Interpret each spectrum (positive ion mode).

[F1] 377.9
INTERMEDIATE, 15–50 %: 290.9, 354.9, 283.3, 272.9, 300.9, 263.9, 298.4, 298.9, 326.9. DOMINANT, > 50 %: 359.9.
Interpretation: Reads as inorganic or metal-containing ion. tR 13.7 min.

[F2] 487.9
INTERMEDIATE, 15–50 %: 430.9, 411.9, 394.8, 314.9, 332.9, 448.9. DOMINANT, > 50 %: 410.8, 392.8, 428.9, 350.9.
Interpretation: Reads as inorganic or metal-containing ion. tR 13.9 min.

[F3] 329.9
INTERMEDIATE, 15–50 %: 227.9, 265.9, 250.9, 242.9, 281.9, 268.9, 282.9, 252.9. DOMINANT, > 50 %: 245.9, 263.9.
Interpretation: Reads as inorganic or metal-containing ion. tR 13.9 min.

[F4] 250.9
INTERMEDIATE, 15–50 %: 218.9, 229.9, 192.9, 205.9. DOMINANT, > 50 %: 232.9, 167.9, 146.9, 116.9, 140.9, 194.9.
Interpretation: Reads as inorganic or metal-containing ion. tR 13.3 min.

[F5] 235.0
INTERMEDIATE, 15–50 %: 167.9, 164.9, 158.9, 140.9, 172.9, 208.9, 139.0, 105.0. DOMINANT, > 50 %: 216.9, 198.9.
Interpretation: Reads as inorganic or metal-containing ion. tR 13.4 min.

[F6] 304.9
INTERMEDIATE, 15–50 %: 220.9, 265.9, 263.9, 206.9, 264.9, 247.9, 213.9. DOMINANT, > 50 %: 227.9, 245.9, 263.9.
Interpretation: Reads as inorganic or metal-containing ion. tR 13.9 min.

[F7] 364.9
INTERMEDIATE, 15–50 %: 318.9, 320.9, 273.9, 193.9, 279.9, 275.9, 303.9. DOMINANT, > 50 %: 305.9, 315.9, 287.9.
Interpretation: Reads as inorganic or metal-containing ion. tR 14.0 min.

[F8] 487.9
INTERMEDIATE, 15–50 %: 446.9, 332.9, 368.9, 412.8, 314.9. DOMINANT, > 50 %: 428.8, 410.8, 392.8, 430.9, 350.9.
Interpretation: Reads as inorganic or metal-containing ion. tR 13.4 min.

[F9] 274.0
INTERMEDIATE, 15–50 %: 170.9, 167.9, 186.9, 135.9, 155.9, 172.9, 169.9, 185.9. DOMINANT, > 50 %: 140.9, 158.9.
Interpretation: Reads as inorganic or metal-containing ion. tR 13.3 min.

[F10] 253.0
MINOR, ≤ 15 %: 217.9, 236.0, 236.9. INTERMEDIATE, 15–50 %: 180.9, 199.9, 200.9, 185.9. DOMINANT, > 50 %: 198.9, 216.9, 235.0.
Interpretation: Reads as inorganic or metal-containing ion. tR 13.8 min.

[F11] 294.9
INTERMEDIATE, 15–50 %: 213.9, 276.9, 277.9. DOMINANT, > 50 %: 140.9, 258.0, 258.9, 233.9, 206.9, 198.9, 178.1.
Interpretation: Reads as inorganic or metal-containing ion. tR 13.9 min.

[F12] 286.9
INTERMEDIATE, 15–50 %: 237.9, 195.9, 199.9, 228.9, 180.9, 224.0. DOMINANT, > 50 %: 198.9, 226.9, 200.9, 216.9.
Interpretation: Reads as inorganic or metal-containing ion. tR 13.7 min.

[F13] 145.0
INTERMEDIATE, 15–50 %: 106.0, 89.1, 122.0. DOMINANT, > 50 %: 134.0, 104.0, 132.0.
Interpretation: Reads as inorganic or metal-containing ion. tR 13.2 min.

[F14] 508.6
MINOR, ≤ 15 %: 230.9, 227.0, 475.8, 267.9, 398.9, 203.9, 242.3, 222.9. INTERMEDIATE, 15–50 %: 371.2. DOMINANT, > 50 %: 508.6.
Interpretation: Reads as inorganic or metal-containing ion. tR 13.1 min.

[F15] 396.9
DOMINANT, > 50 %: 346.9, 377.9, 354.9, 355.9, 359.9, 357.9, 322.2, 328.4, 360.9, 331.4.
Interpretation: Reads as inorganic or metal-containing ion. tR 13.5 min.

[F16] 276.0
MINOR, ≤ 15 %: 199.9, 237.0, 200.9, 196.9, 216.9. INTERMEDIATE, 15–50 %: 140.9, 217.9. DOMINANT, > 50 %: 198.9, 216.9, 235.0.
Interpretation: Reads as inorganic or metal-containing ion. tR 13.4 min.

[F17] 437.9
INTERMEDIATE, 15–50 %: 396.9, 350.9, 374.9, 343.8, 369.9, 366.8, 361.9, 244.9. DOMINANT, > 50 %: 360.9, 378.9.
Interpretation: Reads as inorganic or metal-containing ion. tR 13.5 min.

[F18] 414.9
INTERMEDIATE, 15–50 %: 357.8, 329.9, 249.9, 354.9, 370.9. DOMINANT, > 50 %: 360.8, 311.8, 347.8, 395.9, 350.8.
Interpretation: Reads as inorganic or metal-containing ion. tR 14.0 min.

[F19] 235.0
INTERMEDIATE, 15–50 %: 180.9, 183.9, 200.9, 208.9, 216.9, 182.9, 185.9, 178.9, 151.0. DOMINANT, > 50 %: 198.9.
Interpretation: Reads as inorganic or metal-containing ion. tR 13.8 min.

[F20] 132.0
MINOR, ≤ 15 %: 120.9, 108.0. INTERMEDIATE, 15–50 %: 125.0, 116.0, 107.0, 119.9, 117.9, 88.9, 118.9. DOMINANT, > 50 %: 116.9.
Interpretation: Reads as inorganic or metal-containing ion. tR 13.8 min.

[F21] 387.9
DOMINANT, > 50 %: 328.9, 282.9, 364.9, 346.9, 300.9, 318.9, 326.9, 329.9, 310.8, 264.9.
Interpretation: Reads as inorganic or metal-containing ion. tR 13.4 min.

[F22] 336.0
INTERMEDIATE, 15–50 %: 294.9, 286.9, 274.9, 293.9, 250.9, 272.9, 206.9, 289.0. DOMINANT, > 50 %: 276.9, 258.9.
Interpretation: Reads as inorganic or metal-containing ion. tR 13.5 min.

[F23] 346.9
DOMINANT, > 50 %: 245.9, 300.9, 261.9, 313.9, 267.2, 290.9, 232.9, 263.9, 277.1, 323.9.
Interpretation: Reads as inorganic or metal-containing ion. tR 14.0 min.

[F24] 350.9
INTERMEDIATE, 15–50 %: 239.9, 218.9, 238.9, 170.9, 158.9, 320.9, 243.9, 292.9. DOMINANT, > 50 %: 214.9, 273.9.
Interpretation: Reads as inorganic or metal-containing ion. tR 13.3 min.

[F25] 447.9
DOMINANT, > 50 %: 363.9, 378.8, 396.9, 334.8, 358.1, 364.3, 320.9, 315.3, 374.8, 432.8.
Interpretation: Reads as inorganic or metal-containing ion. tR 13.8 min.

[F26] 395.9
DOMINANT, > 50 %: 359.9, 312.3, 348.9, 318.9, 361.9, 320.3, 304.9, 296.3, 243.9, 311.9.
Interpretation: Reads as inorganic or metal-containing ion. tR 14.0 min.

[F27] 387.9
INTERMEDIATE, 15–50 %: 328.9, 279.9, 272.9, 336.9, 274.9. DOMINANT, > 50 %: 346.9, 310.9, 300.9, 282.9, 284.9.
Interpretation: Reads as inorganic or metal-containing ion. tR 13.7 min.

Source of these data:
The study covers: Acropora yongei, Pocillopora damicornis, Bryopsis, Halimeda
Instrument: maXis
Study design: Laboratory experiment in which the coral Acropora yongei was placed in direct and indirect interaction with two algae species, another coral species, and cold temperature. The design tests how these interactions alter coral and algal metabolite profiles.
Method: maXis instrument
Study: coral-algae laboratory interaction experiments
Keywords: coral, algae
Repository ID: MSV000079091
